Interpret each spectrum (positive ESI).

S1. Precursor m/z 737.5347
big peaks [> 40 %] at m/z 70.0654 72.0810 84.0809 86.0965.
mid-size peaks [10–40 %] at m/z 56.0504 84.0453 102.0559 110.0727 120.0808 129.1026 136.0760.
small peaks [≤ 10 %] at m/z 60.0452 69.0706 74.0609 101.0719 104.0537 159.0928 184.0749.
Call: Small ions: 120.0808 C8H10N+, 86.0965 C5H12N+, 84.0809 C5H10N+, 72.0810 C4H10N+, 70.0654 C4H8N+. tR 4.3 min.

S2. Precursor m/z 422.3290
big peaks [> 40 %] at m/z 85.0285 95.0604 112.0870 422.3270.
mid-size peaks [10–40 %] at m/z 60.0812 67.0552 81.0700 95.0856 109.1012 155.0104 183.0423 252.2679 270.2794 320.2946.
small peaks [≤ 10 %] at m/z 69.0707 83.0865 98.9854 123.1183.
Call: Best ion formula, uncertain: C25H44NO4+. (p = 0.54). tR 5.1 min.

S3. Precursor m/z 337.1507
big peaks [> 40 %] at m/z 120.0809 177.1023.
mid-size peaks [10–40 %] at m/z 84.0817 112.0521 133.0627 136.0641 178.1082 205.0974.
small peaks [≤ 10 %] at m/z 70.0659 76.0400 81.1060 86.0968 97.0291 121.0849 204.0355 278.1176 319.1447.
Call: [M+H]+ of C15H20N4O5; a weak lead is NCC(=O)NC(Cc1ccccc1)C(=O)NCC(=O)NCC(=O)O or something close to it. Class: Polypeptides. (p = 0.65). tR 1.0 min.
Structure candidates for C15H20N4O5 [M+H]+, most likely first: NCC(=O)NC(Cc1ccccc1)C(=O)NCC(=O)NCC(=O)O 0.65 | none of these 0.35

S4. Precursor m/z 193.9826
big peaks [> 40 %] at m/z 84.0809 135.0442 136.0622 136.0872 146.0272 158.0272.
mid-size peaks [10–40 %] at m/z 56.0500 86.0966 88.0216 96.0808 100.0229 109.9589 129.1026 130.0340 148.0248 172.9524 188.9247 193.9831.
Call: Unassigned. tR 0.4 min.

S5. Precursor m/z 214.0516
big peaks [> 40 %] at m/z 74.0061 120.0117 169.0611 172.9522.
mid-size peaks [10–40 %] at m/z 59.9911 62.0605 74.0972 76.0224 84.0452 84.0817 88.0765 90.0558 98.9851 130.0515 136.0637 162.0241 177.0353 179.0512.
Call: Small ions: 90.0558 C3H8NO2+, 62.0605 C2H8NO+. tR 0.8 min.

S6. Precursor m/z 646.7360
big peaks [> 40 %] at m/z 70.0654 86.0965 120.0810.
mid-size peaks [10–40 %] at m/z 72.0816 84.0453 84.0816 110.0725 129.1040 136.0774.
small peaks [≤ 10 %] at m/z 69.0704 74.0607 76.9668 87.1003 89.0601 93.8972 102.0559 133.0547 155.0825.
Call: Small ions: 120.0810 C8H10N+, 86.0965 C5H12N+, 84.0816 C5H10N+, 72.0816 C4H10N+, 70.0654 C4H8N+. tR 3.2 min.

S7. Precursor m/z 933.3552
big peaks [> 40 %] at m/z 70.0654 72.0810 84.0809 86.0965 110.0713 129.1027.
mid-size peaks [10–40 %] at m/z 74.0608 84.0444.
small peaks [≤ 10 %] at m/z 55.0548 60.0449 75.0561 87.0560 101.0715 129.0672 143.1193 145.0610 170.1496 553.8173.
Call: Small ions: 86.0965 C5H12N+, 84.0809 C5H10N+, 84.0444 C4H6NO+, 72.0810 C4H10N+, 70.0654 C4H8N+. tR 1.7 min.

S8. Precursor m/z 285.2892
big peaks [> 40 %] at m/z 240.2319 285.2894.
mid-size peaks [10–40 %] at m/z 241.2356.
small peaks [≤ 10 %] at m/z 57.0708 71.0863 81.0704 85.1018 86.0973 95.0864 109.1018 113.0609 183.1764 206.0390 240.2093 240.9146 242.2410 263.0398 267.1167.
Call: Likely N-[3-(Dimethylamino)propyl]dodecanamide, CCCCCCCCCCCC(=O)NCCCN(C)C or a close isomer (C17H36N2O, [M+H]+). Class: Fatty Acyls. (p = 0.89). tR 4.3 min.
Structure candidates for C17H36N2O [M+H]+, most likely first: N-[3-(Dimethylamino)propyl]dodecanamide, CCCCCCCCCCCC(=O)NCCCN(C)C 0.89 | none of these 0.11

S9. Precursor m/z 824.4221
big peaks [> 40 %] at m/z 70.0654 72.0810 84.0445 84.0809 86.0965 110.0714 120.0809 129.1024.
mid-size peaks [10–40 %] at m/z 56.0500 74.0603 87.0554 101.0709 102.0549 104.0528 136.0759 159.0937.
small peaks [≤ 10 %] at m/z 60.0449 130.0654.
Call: Small ions: 120.0809 C8H10N+, 86.0965 C5H12N+, 84.0809 C5H10N+, 72.0810 C4H10N+, 70.0654 C4H8N+. tR 3.8 min.

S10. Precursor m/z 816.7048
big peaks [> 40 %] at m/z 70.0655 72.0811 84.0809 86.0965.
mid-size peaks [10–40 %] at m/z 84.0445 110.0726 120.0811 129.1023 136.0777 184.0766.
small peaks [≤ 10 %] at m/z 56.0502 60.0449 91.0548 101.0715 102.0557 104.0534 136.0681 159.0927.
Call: Best ion formula, uncertain: C51H94NO6+. (p = 0.52). tR 4.7 min.

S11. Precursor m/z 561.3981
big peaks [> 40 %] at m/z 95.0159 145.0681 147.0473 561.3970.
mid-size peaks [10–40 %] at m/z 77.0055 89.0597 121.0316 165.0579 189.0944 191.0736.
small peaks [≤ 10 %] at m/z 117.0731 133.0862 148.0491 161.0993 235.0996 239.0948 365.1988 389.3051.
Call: The ion is C28H58NaO9+. This ion alone may not settle the call. Some main peaks are unassigned, so the spectrum may be mixed. tR 5.5 min.

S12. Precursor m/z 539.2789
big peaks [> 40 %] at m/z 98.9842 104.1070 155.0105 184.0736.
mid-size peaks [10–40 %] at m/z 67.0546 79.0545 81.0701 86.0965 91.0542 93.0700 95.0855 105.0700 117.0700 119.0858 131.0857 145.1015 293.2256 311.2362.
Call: Small ions: 145.1015 C11H13+, 131.0857 C10H11+, 104.1070 C5H14NO+, 93.0700 C7H9+, 67.0546 C5H7+. tR 5.2 min.

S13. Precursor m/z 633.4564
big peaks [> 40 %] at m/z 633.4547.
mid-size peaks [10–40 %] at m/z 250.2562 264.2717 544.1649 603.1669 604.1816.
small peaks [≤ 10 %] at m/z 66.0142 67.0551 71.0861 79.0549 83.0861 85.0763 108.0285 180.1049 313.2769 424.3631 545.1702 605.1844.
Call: The ion is C32H66NaO10+. This ion alone may not settle the call. tR 5.8 min.

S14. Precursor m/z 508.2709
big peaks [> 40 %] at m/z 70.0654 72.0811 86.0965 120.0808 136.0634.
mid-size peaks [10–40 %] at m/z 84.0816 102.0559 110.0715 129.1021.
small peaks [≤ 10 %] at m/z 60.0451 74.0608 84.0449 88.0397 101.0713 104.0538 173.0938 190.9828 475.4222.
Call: Small ions: 120.0808 C8H10N+, 86.0965 C5H12N+, 84.0816 C5H10N+, 72.0811 C4H10N+, 70.0654 C4H8N+. tR 2.6 min.

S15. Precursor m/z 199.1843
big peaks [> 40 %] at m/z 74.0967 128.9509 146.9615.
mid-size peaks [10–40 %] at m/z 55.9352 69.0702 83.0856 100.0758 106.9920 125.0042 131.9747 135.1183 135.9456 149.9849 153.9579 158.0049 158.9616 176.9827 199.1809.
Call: Unassigned. tR 3.7 min.

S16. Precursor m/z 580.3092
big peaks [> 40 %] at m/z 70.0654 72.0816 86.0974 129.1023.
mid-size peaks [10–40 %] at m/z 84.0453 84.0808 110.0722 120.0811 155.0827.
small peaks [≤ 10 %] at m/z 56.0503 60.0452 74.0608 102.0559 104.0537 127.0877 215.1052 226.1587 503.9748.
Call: Small ions: 120.0811 C8H10N+, 86.0974 C5H12N+, 84.0808 C5H10N+, 72.0816 C4H10N+, 70.0654 C4H8N+. tR 2.5 min.

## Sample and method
Source: Mus musculus
Instrument: Q-Exactive
Study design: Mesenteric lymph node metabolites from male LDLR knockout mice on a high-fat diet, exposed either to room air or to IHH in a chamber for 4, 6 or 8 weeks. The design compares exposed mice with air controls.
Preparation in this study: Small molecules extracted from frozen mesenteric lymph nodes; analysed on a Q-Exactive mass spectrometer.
Material: mesenteric lymph node
Genotype: LDLR knockout
Time: 4 weeks
Latitude and longitude as deposited: 32.84 N, 117.26 W
Treatment: room air control
Medium: high-fat diet
Data set: Mouse Mesenteric Lymph Node Metabolites
Keywords: Mouse, Lymph Node
Repository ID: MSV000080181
